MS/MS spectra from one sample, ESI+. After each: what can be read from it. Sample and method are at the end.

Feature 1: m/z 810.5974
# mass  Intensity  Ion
184.0736  100  C5H15NO4P+
810.5990  36  C46H85NO8P+ precursor
808.5798  12
185.0750  9
808.5270  7
807.5820  5
125.0003  5  C2H6O4P+
807.5356  5
806.5361  5
807.4661  4
146.9776  3
What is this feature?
Ion C46H85NO8P+, likely [M+H]+ of C46H84NO8P; structure open. Class: Glycerophospholipids. Eluted at 10.8 min.

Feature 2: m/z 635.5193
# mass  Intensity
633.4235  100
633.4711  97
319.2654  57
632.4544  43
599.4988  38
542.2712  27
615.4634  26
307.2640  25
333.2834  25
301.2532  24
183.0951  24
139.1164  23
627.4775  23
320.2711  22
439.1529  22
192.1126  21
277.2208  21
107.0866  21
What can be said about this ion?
Best ion formula, uncertain: C39H71O6+. A better scan would help confirm this. Much of the strong signal is not assigned to this ion. Eluted at 10.8 min.

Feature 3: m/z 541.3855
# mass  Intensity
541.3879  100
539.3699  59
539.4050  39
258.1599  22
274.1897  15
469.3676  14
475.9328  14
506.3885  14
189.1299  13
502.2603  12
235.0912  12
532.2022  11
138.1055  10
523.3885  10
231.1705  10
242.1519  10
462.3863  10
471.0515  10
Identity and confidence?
Best ion formula, uncertain: C34H53O5+. A better scan would help confirm this. Eluted at 10.8 min.

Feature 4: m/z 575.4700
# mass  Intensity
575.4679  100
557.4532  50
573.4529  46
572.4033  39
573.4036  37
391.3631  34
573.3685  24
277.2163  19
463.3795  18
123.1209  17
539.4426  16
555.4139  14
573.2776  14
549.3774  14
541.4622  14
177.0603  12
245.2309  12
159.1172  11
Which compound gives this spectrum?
Best ion formula, uncertain: C36H63O5+. A better scan would help confirm this. Eluted at 10.8 min.

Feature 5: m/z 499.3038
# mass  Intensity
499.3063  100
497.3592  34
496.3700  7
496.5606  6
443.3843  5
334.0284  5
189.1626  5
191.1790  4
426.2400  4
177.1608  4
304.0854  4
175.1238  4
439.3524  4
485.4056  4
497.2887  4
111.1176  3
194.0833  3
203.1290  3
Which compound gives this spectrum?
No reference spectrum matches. Formula: undetermined. By mass alone: 111.1176 C8H15+. Eluted at 10.9 min.

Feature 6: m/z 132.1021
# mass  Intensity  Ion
132.1022  100  C6H14NO2+ precursor
86.0952  60  C5H12N+ (CH2O2 lost)
98.0081  6
106.0154  5
107.0124  5
87.0919  5
90.9018  4
Identity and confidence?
Ion C6H14NO2+, likely [M+H]+ of C6H13NO2; structure open. A better scan would help confirm this. Eluted at 10.9 min.
Chance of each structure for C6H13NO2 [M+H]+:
  0.47 Leucine, CC(C)CC(N)C(=O)O
  0.06 Isoleucine, CCC(C)C(N)C(=O)O
  0.47 none of these

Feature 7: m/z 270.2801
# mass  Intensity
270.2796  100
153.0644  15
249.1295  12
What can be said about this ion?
Best ion formula, uncertain: C17H36NO+. A better scan would help confirm this. Eluted at 10.9 min.

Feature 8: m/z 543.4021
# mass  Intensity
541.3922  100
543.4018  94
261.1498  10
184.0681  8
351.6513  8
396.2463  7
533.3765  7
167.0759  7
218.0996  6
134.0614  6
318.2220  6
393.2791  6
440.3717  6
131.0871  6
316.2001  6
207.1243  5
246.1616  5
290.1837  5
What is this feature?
Best ion formula, uncertain: C32H56NaO5+. Another ion of the same compound would help confirm this. Eluted at 10.9 min.

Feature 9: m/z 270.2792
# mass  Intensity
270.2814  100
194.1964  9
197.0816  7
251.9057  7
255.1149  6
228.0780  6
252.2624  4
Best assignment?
Best ion formula, uncertain: C17H36NO+. A better scan would help confirm this. Eluted at 10.9 min.

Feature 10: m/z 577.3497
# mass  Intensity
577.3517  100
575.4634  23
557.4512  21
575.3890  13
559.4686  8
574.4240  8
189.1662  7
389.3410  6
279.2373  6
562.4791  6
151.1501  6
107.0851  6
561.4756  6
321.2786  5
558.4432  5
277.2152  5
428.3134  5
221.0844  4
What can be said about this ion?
Best ion formula, uncertain: C34H50NaO6+. Another ion of the same compound would help confirm this. Eluted at 10.9 min.

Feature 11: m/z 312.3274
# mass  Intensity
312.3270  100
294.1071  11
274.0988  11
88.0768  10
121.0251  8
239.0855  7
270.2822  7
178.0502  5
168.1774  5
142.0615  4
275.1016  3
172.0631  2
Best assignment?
Best ion formula, uncertain: C20H42NO+. A better scan would help confirm this. Eluted at 11.0 min.

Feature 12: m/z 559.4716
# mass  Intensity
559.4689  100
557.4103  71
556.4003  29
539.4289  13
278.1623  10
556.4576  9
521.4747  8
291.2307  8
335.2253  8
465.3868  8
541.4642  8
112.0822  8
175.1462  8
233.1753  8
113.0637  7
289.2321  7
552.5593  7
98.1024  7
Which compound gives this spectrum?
Best ion formula, uncertain: C36H63O4+. A better scan would help confirm this. Eluted at 11.0 min.

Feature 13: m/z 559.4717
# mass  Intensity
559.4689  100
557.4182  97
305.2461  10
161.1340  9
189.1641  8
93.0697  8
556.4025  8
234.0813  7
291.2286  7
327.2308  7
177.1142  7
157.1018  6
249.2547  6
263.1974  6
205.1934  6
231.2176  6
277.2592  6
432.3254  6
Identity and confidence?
Best ion formula, uncertain: C36H63O4+. A better scan would help confirm this. Eluted at 11.0 min.

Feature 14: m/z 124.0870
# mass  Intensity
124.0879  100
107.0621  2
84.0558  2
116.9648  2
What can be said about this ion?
Composition C6H10N3+; not identified further. A better scan would help confirm this. Eluted at 11.1 min.

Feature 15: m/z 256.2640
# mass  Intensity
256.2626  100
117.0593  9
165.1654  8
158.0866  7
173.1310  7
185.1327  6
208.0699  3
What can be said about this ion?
Best ion formula, uncertain: C16H34NO+. Eluted at 11.1 min.

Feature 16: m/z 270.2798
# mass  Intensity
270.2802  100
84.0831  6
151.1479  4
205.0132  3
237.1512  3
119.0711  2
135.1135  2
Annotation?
Best ion formula, uncertain: C17H36NO+. A better scan would help confirm this. Eluted at 11.1 min.

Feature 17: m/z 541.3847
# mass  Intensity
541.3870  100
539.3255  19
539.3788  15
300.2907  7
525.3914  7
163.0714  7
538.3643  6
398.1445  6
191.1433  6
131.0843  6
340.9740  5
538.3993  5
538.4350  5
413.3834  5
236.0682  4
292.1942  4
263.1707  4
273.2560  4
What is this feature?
Best ion formula, uncertain: C34H53O5+. A better scan would help confirm this. Eluted at 11.2 min.

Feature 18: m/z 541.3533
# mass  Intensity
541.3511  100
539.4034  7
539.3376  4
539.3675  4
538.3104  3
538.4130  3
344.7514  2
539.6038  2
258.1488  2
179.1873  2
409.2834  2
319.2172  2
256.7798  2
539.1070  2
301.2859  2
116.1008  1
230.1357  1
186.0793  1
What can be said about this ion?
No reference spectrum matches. Formula: undetermined. Eluted at 11.3 min.

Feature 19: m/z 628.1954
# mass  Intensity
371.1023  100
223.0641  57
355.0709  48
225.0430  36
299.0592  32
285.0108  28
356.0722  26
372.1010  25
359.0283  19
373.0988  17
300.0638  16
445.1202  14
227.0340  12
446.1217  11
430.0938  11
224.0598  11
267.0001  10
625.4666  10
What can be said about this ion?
Likely siloxane background ion. Eluted at 11.3 min.

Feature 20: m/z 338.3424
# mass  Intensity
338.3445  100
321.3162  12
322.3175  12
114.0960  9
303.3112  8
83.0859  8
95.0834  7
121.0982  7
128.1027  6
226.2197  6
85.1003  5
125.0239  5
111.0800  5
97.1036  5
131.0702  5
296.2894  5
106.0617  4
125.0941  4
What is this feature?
Probably FA 22:1 amide, C22H43NO, as [M+H]+. Eluted at 11.4 min.

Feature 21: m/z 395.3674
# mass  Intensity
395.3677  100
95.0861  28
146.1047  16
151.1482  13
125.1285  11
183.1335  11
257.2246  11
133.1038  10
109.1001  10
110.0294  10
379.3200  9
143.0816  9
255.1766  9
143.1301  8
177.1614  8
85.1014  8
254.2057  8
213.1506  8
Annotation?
Best ion formula, uncertain: C29H47+. Eluted at 11.4 min.

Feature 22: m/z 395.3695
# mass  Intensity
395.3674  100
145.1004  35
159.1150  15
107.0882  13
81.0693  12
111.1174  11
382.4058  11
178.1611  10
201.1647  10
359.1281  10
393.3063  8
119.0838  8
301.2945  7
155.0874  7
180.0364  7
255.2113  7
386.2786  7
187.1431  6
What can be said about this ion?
Best ion formula, uncertain: C29H47+. A better scan would help confirm this. Eluted at 11.4 min.

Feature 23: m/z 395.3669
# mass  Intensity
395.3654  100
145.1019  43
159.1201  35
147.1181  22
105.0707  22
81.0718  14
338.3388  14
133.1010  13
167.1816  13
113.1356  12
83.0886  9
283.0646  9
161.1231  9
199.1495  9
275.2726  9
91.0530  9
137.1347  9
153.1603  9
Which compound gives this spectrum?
Best ion formula, uncertain: C29H47+. Eluted at 11.4 min.

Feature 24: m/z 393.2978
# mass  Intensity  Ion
149.0230  100  C8H5O3+
393.2966  34  C24H41O4+ precursor
113.1310  18
167.0324  18
109.1002  14  C8H13+
167.1669  11
121.1006  10  C9H13+
189.0161  9
86.0944  9
215.2096  8
160.9924  8
169.0375  8
241.2433  7
284.3052  7
93.0299  7
375.3132  7
391.0845  7
151.0269  6
Identity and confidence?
Best ion formula, uncertain: C24H41O4+. A better scan would help confirm this. Eluted at 11.6 min.
Chance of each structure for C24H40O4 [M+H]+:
  0.11 Hyodeoxycholic acid, CC(CCC(=O)O)C1CCC2C3CC(O)C4CC(O)CCC4(C)C3CCC12C
  0.05 CC1CCC(C(C)C)C(OC(=O)C=CC(=O)OC2CC(C)CCC2C(C)C)C1
  0.03 2-[2-[diethoxy(phenyl)methyl]decoxymethyl]oxirane, CCCCCCCCC(COCC1CO1)C(OCC)(OCC)c1ccccc1
  0.81 none of these

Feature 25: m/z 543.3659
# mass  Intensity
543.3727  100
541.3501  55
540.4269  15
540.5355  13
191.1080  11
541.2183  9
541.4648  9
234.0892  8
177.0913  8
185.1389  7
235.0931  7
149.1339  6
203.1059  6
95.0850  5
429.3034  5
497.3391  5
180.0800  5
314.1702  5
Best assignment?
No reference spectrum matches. Formula: undetermined. By mass alone: 149.1339 C11H17+. Eluted at 11.7 min.

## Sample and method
Source: Mus musculus
Mass spectrometer: maXis
Sample metadata: health: NASH, obesity, HCC, no IgA, ABX; treatment: high-fat diet; strain: C57Bl/6; method: reverse phase C18, ESI positive, maXis Impact HD; time: 11 months; genotype: Iga knockout; antibiotics: ampicillin, vancomycin, neomycin, metronidazole; extract: ethanol-water (9:1); material: feces
Dataset: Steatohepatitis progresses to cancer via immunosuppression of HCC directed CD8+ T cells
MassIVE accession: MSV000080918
